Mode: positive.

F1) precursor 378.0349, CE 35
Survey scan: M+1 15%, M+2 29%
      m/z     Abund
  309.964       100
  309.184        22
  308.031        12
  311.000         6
Likely inorganic or metal-containing ion. This scan alone may not settle the call. Retention 1663 s.

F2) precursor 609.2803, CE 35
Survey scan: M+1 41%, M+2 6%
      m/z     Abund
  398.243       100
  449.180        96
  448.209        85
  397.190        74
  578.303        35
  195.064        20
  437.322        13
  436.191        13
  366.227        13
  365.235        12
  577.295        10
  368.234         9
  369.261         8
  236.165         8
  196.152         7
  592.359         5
Tentatively Reserpine, COC(=O)C1C2CC3c4[nH]c5cc(OC)ccc5c4CCN3CC2CC(OC(=O)c2cc(OC)c(OC)c(OC)c2)C1OC (C33H40N2O9, [M+H]+). This scan alone may not settle the call. Retention 1664 s.
Fragment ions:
- 195.064: C10H11O4+
- 236.165: C14H22NO2+
- 366.227: C20H32NO5+
- 397.190: C26H25N2O2+
- 449.180: C23H29O9+
Possible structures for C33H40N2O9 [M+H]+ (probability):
- Reserpine, COC(=O)C1C2CC3c4[nH]c5cc(OC)ccc5c4CCN3CC2CC(OC(=O)c2cc(OC)c(OC)c(OC)c2)C1OC: 52%
- Methoserpidine, COC(=O)C1C2CC3c4[nH]c5ccc(OC)cc5c4CCN3CC2CC(OC(=O)c2cc(OC)c(OC)c(OC)c2)C1OC: 6%
- not listed: 42%

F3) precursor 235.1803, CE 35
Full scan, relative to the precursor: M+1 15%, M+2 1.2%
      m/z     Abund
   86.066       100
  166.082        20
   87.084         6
Ion formula probably C14H23N2O+. Much of the strong signal is not assigned to this ion. Retention 1675 s.

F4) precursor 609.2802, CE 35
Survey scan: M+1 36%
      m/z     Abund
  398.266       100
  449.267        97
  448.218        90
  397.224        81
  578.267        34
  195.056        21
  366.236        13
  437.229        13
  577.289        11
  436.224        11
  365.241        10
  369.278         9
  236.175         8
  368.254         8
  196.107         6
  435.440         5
Ion formula probably C33H41N2O9+. This scan alone may not settle the call. Retention 1684 s.
Fragment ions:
- 195.056: C12H7N2O+
- 365.241: C20H33N2O4+

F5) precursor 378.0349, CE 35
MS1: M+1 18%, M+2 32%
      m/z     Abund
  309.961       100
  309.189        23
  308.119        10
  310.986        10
Likely inorganic or metal-containing ion. Retention 1710 s.

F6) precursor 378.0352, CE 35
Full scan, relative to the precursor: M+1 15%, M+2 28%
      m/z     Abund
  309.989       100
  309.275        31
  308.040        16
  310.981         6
Likely inorganic or metal-containing ion. This scan alone may not settle the call. Retention 1739 s.

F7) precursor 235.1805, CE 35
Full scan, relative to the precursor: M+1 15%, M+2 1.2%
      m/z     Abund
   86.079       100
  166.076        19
Ion formula probably C14H23N2O+. Much of the strong signal is not assigned to this ion. Retention 1739 s.

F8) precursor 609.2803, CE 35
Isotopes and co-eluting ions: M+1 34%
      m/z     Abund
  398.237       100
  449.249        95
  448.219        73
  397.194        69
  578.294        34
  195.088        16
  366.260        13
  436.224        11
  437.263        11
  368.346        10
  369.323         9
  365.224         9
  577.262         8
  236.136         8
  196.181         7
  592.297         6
Ion formula probably C33H41N2O9+. This scan alone may not settle the call. Retention 1776 s.

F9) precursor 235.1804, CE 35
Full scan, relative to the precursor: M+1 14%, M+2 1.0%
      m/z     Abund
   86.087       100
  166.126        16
Ion formula probably C14H23N2O+. This scan alone may not settle the call. Much of the strong signal is not assigned to this ion. Retention 1777 s.

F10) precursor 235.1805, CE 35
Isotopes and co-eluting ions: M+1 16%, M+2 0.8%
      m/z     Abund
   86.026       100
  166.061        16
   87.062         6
Ion formula probably C14H23N2O+. Much of the strong signal is not assigned to this ion. Retention 1821 s.

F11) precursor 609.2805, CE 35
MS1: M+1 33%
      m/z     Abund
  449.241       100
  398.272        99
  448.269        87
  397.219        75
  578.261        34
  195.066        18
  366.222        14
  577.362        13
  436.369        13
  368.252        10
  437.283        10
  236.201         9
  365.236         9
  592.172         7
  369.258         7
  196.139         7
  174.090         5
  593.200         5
[M+H]+ of C33H40N2O9; probably Reserpine, COC(=O)C1C2CC3c4[nH]c5cc(OC)ccc5c4CCN3CC2CC(OC(=O)c2cc(OC)c(OC)c(OC)c2)C1OC or a near isomer. Retention 1825 s.
Fragment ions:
- 195.066: C10H11O4+
- 236.201: C15H26NO+
- 366.222: C27H28N+
Possible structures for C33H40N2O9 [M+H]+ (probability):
- Reserpine, COC(=O)C1C2CC3c4[nH]c5cc(OC)ccc5c4CCN3CC2CC(OC(=O)c2cc(OC)c(OC)c(OC)c2)C1OC: 32%
- Methoserpidine, COC(=O)C1C2CC3c4[nH]c5ccc(OC)cc5c4CCN3CC2CC(OC(=O)c2cc(OC)c(OC)c(OC)c2)C1OC: 13%
- not listed: 55%

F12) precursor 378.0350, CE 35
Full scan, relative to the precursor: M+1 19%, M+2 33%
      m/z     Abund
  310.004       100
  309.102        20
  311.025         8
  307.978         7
Likely inorganic or metal-containing ion. This scan alone may not settle the call. Retention 1832 s.

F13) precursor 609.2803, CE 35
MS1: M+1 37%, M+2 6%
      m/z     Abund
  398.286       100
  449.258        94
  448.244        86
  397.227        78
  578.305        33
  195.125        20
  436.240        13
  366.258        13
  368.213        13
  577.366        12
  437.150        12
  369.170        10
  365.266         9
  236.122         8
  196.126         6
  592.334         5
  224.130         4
Tentatively Reserpine, COC(=O)C1C2CC3c4[nH]c5cc(OC)ccc5c4CCN3CC2CC(OC(=O)c2cc(OC)c(OC)c(OC)c2)C1OC (C33H40N2O9, [M+H]+). This scan alone may not settle the call. Retention 1861 s.
Fragment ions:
- 224.130: C12H18NO3+
- 369.170: C22H25O5+
- 397.227: C27H29N2O+
- 398.286: C29H36N+
- 449.258: C31H33N2O+
Possible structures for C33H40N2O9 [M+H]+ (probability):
- Reserpine, COC(=O)C1C2CC3c4[nH]c5cc(OC)ccc5c4CCN3CC2CC(OC(=O)c2cc(OC)c(OC)c(OC)c2)C1OC: 53%
- Methoserpidine, COC(=O)C1C2CC3c4[nH]c5ccc(OC)cc5c4CCN3CC2CC(OC(=O)c2cc(OC)c(OC)c(OC)c2)C1OC: 15%
- not listed: 32%

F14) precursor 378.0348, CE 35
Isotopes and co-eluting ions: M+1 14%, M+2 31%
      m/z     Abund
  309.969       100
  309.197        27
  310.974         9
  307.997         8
Likely inorganic or metal-containing ion. This scan alone may not settle the call. Retention 1862 s.

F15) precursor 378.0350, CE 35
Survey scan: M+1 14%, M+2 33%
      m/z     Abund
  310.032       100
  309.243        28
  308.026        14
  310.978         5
Likely inorganic or metal-containing ion. This scan alone may not settle the call. Retention 1915 s.

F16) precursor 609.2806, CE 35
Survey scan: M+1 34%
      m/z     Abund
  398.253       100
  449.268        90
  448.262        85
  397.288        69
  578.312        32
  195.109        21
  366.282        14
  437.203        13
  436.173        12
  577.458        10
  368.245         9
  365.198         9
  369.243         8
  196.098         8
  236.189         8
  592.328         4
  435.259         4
Ion formula probably C33H41N2O9+. This scan alone may not settle the call. Retention 1922 s.
Fragment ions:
- 196.098: C10H14NO3+
- 366.282: C25H36NO+
- 369.243: C24H33O3+
- 448.262: C32H34NO+

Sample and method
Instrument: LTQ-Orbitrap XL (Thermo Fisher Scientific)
Sample metadata: blank injection
Study: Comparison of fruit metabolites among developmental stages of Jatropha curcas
